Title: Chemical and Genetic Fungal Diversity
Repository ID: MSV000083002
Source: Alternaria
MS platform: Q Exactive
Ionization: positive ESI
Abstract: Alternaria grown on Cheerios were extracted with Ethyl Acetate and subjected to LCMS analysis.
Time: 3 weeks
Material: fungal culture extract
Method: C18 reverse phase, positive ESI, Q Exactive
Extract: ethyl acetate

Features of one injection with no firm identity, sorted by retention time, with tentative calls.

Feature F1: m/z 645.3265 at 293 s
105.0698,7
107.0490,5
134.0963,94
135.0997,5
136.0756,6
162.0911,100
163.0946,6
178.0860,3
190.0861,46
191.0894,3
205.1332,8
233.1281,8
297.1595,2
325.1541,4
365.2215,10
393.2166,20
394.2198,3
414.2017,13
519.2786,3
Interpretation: Tentative composition C31H50KN4O8+. This ion alone may not settle the call. (p = 0.72).
Peak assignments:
105.0698: C8H9+
107.0490: C7H7O+
134.0963: C9H12N+
136.0756: C8H10NO+
162.0911: C10H12NO+
190.0861: C11H12NO2+
205.1332: C12H17N2O+
233.1281: C13H17N2O2+
325.1541: C19H21N2O3+
365.2215: C23H29N2O2+
393.2166: C22H32KN3O+•
414.2017: C22H28N3O5+

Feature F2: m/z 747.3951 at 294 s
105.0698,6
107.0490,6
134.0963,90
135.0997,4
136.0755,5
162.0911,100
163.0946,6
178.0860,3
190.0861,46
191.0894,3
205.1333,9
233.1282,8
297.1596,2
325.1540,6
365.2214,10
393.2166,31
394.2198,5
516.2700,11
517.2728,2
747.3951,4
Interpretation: By mass alone: 134.0963 C9H12N+, 107.0490 C7H7O+, 105.0698 C8H9+. Candidate ion formulas, none certain: C41H55N4O9+, score 0.11.

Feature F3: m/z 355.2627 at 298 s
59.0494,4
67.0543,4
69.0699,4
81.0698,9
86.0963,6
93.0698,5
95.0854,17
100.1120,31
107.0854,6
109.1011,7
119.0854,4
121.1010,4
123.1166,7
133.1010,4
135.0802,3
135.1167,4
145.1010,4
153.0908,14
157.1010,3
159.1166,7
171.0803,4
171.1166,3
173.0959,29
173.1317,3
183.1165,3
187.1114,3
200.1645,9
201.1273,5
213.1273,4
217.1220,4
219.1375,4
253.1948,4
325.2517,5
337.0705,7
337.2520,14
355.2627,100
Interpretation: Neutral losses: H2O to 337.2520, CH2O to 325.2517. By mass alone: 173.1317 C13H17+, 171.1166 C13H15+, 159.1166 C12H15+, 157.1010 C12H13+, 145.1010 C11H13+, 135.1167 C10H15+, 135.0802 C9H11O+, 133.1010 C10H13+, 123.1166 C9H15+, 119.0854 C9H11+, 109.1011 C8H13+, 107.0854 C8H11+, 100.1120 C6H14N+, 95.0854 C7H11+, 93.0698 C7H9+, 86.0963 C5H12N+, 81.0698 C6H9+, 69.0699 C5H9+, 67.0543 C5H7+, 59.0494 C3H7O+. Possible markers: 86.0963 (leucine or isoleucine immonium).

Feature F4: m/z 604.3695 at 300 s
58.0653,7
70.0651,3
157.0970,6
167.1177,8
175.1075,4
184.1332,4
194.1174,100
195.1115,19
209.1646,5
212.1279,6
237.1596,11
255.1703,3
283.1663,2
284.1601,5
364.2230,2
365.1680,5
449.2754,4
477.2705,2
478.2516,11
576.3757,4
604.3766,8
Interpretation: Tentative composition C31H50N5O7+. (p = 0.56).
Peak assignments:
58.0653: C3H8N+
157.0970: C7H13N2O2+
167.1177: C9H15N2O+
175.1075: C7H15N2O3+
194.1174: C11H16NO2+
195.1115: C8H13N5O+•
209.1646: C12H21N2O+
212.1279: C11H18NO3+
237.1596: C13H21N2O2+
284.1601: C13H22N3O4+
449.2754: C23H37N4O5+
576.3757: C30H50N5O6+ (CO lost)
604.3766: precursor

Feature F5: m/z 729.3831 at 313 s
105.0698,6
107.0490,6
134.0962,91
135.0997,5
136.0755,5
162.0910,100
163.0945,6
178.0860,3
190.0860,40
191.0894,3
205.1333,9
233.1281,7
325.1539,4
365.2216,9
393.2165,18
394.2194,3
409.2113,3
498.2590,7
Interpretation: By mass alone: 134.0962 C9H12N+, 107.0490 C7H7O+, 105.0698 C8H9+.

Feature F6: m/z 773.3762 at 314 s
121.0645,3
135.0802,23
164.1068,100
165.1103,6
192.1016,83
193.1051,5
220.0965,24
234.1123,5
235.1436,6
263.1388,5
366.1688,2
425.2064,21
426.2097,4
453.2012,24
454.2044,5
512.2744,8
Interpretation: By mass alone: 164.1068 C10H14NO+, 135.0802 C9H11O+.

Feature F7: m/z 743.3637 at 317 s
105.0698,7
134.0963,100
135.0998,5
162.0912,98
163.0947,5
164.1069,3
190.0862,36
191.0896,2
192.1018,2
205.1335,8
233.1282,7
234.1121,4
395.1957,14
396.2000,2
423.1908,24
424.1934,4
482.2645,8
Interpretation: By mass alone: 134.0963 C9H12N+, 105.0698 C8H9+. Candidate ion formulas, none certain: C41H51N4O9+, score 0.11.

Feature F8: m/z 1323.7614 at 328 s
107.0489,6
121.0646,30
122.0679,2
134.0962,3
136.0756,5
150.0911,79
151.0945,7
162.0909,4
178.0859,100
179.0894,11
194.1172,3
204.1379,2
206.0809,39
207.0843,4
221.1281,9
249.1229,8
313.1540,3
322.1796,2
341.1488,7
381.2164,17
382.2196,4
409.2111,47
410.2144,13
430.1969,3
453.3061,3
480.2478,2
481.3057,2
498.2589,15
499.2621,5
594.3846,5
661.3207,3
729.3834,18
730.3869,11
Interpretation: By mass alone: 150.0911 C9H12NO+, 121.0646 C8H9O+, 107.0489 C7H7O+.

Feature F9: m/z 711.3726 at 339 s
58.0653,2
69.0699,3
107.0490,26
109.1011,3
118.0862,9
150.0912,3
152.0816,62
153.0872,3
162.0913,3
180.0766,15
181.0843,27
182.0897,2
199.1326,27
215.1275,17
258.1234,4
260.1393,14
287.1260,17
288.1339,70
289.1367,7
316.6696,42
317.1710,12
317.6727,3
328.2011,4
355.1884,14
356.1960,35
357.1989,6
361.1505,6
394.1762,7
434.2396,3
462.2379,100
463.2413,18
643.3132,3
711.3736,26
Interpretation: By mass alone: 152.0816 C7H10N3O+, 118.0862 C5H12NO2+, 107.0490 C7H7O+.

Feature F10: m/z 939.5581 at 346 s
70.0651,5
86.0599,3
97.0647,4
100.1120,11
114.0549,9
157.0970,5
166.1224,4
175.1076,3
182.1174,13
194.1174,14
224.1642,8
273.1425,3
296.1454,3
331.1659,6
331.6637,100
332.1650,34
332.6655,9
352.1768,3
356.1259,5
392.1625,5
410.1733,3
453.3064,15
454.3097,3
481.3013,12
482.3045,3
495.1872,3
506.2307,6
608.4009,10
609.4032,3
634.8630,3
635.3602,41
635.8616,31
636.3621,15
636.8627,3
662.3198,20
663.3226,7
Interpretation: By mass alone: 114.0549 C5H8NO2+, 100.1120 C6H14N+, 70.0651 C4H8N+.

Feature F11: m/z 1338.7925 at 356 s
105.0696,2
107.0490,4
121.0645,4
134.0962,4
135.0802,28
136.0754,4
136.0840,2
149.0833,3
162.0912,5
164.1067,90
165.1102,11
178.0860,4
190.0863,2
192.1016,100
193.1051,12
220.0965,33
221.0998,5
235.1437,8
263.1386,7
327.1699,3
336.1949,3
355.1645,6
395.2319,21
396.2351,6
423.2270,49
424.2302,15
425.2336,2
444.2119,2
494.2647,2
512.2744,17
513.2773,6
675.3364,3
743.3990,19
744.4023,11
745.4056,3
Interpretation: Tentative composition C68H104N15O13+. (p = 0.80).
Peak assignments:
121.0645: C8H9O+
134.0962: C9H12N+
135.0802: C9H11O+
162.0912: C10H12NO+
164.1067: C10H14NO+
192.1016: C11H14NO2+
220.0965: C12H14NO3+
235.1437: C13H19N2O2+
263.1386: C14H19N2O3+
355.1645: C20H23N2O4+
395.2319: C24H31N2O3+

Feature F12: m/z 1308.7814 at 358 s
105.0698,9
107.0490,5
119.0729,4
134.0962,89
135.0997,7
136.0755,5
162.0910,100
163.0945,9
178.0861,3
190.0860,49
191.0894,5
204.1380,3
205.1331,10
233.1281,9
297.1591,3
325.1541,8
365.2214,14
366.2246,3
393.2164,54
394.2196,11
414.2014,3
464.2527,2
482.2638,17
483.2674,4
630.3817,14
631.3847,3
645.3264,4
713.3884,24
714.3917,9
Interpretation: By mass alone: 134.0962 C9H12N+, 105.0698 C8H9+.

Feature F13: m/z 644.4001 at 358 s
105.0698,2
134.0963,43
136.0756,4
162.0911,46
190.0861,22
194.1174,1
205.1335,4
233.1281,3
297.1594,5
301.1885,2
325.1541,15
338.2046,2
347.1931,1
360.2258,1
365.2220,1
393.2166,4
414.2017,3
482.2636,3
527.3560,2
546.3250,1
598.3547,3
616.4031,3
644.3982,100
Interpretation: By mass alone: 136.0756 C8H10NO+, 134.0963 C9H12N+, 105.0698 C8H9+.

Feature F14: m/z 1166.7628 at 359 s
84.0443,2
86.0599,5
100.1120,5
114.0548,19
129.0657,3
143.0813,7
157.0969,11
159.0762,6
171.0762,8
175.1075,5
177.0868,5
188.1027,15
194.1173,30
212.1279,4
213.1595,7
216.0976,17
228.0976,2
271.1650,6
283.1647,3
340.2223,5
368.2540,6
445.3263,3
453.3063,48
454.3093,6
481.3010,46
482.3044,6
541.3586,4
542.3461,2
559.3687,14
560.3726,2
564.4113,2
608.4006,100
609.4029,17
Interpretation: By mass alone: 171.0762 C7H11N2O3+, 159.0762 C6H11N2O3+, 157.0969 C7H13N2O2+, 143.0813 C6H11N2O2+, 114.0548 C5H8NO2+, 100.1120 C6H14N+.

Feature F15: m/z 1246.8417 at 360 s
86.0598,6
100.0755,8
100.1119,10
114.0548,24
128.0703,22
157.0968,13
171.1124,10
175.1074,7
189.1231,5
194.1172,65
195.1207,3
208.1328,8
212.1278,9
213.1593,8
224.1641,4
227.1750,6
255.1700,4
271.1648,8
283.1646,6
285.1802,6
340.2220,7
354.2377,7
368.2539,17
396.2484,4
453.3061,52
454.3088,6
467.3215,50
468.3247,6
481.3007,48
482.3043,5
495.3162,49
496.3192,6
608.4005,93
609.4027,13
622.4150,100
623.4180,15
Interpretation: By mass alone: 171.1124 C8H15N2O2+, 157.0968 C7H13N2O2+, 128.0703 C6H10NO2+, 114.0548 C5H8NO2+, 100.1119 C6H14N+, 100.0755 C5H10NO+, 86.0598 C4H8NO+.

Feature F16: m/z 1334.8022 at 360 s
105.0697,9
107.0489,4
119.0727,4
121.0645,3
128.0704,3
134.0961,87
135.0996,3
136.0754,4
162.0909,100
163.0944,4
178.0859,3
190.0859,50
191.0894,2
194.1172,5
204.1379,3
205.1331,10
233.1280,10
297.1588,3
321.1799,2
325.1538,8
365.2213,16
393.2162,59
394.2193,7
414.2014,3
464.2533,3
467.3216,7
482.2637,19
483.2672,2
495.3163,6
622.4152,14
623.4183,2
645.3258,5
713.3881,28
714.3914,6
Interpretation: By mass alone: 134.0961 C9H12N+, 105.0697 C8H9+.
